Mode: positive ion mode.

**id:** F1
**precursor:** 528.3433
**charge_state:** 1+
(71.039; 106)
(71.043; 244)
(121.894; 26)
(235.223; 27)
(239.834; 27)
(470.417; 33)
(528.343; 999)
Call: Ion formula C26H52NNaO6P+; adduct and structure open. This scan alone may not settle the call. Elutes at 28.5 min.

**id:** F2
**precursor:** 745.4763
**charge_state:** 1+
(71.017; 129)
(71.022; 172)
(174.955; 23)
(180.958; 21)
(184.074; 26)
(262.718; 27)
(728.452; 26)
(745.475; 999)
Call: Best ion formula, uncertain: C38H70N2O10P+. This scan alone may not settle the call. Elutes at 28.6 min.

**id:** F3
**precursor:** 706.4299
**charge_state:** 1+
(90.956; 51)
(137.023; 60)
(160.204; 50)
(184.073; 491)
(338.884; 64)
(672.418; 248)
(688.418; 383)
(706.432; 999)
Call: Best ion formula, uncertain: C35H65NO11P+. Elutes at 28.7 min.
Peaks:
  m/z 137.023 C7H5O3+
  m/z 184.073 C5H15NO4P+
  m/z 688.418 C35H63NO10P+ (loss of H2O)
  m/z 706.432 precursor

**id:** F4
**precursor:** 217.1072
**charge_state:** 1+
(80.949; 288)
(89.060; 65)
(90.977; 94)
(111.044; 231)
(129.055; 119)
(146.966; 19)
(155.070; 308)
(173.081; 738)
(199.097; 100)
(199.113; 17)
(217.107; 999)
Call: Ion C10H17O5+, likely [M+H]+ of C10H16O5; structure open. Elutes at 28.4 min.
Ranked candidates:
  Lactone G (AA-DEG), O=C1CCCCC(=O)OCCOCCO1 as [M+H]+ (0.29)
  bis(2-hydroxyethyl) hexanedioate, O=C(CCCCC(=O)OCCO)OCCO as [M+H-H2O]+ (0.05)
  other (0.66)
Peaks:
  m/z 89.060 C4H9O2+ (loss of C6H8O3)
  m/z 111.044 C6H7O2+ (loss of C4H10O3)
  m/z 129.055 C6H9O3+ (loss of C4H8O2)
  m/z 155.070 C8H11O3+ (loss of C2H6O2)
  m/z 173.081 C8H13O4+ (loss of C2H4O)
  m/z 199.097 C10H15O4+ (loss of H2O)
  m/z 217.107 precursor

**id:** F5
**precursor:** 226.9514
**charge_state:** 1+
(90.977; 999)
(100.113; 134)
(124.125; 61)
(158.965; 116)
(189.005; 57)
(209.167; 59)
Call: Likely inorganic or metal-containing ion. Elutes at 28.4 min.

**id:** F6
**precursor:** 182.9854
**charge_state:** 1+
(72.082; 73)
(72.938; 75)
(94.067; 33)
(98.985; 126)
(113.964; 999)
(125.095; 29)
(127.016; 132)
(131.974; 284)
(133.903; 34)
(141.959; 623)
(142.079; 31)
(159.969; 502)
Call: Likely inorganic or metal-containing ion. Elutes at 28.8 min.

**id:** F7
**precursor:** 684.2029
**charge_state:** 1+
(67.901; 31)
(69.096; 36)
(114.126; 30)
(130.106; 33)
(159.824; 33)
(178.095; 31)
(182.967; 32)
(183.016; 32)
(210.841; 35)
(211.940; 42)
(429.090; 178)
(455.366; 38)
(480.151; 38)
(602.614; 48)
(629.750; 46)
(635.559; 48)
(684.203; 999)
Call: Likely siloxane background ion. This scan alone may not settle the call. Elutes at 28.3 min.

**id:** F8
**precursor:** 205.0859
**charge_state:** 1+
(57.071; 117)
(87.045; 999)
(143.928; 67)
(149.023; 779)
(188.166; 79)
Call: Likely Monobutyl phthalate, CCCCOC(=O)c1ccccc1C(=O)O (C12H14O4, [M+H-H2O]+). Elutes at 28.4 min.
Ranked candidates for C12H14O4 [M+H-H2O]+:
  Monobutyl phthalate, CCCCOC(=O)c1ccccc1C(=O)O (0.80)
  other (0.20)
Peaks:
  m/z 57.071 C4H9+ (loss of C8H4O3)
  m/z 87.045 C4H7O2+ (loss of C8H6O)
  m/z 149.023 C8H5O3+ (loss of C4H8)

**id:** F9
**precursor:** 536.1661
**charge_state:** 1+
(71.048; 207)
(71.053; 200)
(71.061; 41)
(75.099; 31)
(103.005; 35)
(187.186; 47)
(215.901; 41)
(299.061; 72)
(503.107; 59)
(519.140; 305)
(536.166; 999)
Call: Likely siloxane background ion. This scan alone may not settle the call. Elutes at 28.9 min.

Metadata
Organism: Mus musculus
Mass spectrometer: Q Exactive
Genotype: wild type
Extract: chloroform lipid extract, 3x diluted
Material: whole brain
Title: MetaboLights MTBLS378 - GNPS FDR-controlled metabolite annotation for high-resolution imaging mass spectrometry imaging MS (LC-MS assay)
